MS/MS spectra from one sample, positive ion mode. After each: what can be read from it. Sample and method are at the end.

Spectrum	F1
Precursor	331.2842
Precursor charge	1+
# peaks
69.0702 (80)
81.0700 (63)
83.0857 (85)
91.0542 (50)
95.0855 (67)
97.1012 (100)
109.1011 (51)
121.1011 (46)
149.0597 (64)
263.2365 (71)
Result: [M+H]+ of C19H38O4; a weak lead is methyl 10,18-dihydroxyoctadecanoate, COC(=O)CCCCCCCCC(O)CCCCCCCCO or something close to it. Class: Fatty Acyls. Elutes at 304 s.
Ranked candidates for C19H38O4 [M+H]+: 0.18 methyl 9,18-dihydroxyoctadecanoate, COC(=O)CCCCCCCC(O)CCCCCCCCCO | 0.16 methyl 10,18-dihydroxyoctadecanoate, COC(=O)CCCCCCCCC(O)CCCCCCCCO | 0.04 methyl 9,10-dihydroxyoctadecanoate, CCCCCCCCC(O)C(O)CCCCCCCC(=O)OC | 0.62 not listed
Fragment ions: 69.0702 C5H9+ | 81.0700 C6H9+ | 83.0857 C6H11+ | 91.0542 C7H7+ | 95.0855 C7H11+ | 97.1012 C7H13+ | 109.1011 C8H13+ | 121.1011 C9H13+ | 263.2365 C18H31O+ (loss of CH8O3)

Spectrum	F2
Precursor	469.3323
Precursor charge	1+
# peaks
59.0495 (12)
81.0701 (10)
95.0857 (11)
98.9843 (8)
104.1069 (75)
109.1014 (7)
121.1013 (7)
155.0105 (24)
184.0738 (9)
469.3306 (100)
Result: Tentative composition C30H45O4+. A better scan would help confirm this. Elutes at 304 s.

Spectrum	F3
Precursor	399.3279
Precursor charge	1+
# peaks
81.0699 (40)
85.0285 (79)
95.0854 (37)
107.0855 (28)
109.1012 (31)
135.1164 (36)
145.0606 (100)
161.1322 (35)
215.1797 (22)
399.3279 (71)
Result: Tentative composition C27H43O2+. Elutes at 304 s.
Fragment ions: 81.0699 C6H9+ | 85.0285 C4H5O2+ | 95.0854 C7H11+ | 107.0855 C8H11+ | 109.1012 C8H13+ | 135.1164 C10H15+ | 161.1322 C12H17+ | 215.1797 C16H23+ | 399.3279 C27H43O2+ (precursor)

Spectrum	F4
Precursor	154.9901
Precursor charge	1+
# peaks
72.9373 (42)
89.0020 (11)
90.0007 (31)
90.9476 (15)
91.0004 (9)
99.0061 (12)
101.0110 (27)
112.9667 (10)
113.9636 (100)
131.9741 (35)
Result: Probably not a sample metabolite as such: iron adduct ion, FeC4H7N2O+. Elutes at 305 s.

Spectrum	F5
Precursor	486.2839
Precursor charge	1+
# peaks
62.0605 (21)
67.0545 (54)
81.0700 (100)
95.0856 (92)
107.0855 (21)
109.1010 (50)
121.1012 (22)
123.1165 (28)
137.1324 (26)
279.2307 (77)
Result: Ranked ion formulas (unconfirmed): C28H40NO6+, score 0.76. Under C28H40NO6+: fragments: 279.2307 C18H31O2+, 137.1324 C10H17+, 123.1165 C9H15+, 121.1012 C9H13+, 109.1010 C8H13+, 107.0855 C8H11+, 95.0856 C7H11+, 81.0700 C6H9+, 67.0545 C5H7+, 62.0605 C2H8NO+. Elutes at 305 s.

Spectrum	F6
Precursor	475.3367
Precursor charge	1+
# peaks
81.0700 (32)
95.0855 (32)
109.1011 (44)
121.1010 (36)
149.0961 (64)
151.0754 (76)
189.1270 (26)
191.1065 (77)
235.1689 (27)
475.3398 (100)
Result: Small ions: 149.0961 C10H13O+, 121.1010 C9H13+, 109.1011 C8H13+, 95.0855 C7H11+, 81.0700 C6H9+. Ranked ion formulas (unconfirmed): C24H47N2O7+, score 0.39. Elutes at 306 s.

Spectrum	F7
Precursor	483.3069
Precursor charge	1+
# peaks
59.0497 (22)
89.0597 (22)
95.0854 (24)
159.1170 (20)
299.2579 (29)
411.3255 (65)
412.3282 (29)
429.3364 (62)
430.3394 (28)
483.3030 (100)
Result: Small ions: 159.1170 C12H15+, 95.0854 C7H11+, 89.0597 C4H9O2+, 59.0497 C3H7O+. Elutes at 306 s.

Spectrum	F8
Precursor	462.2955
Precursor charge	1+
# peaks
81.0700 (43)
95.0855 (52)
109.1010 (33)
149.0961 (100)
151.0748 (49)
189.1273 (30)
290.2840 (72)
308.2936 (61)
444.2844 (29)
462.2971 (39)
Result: Tentatively the lipid LPE O-18:3 (C23H44NO6P, [M+H]+). A better scan would help confirm this. Elutes at 307 s.
Fragment ions: 81.0700 C6H9+ | 95.0855 C7H11+ | 109.1010 C8H13+ | 149.0961 C10H13O+ | 151.0748 C9H11O2+ | 189.1273 C13H17O+ | 290.2840 C20H36N+ | 308.2936 C20H38NO+ | 462.2971 C23H45NO6P+ (precursor)

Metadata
Species: Mus musculus
MS platform: Q Exactive
Preparation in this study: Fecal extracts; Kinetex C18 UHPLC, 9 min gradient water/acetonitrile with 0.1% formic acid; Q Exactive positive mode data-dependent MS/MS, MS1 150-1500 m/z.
Strain: C57BL/6N
Material: feces
Method: C18 UHPLC, Q Exactive, positive mode
Project: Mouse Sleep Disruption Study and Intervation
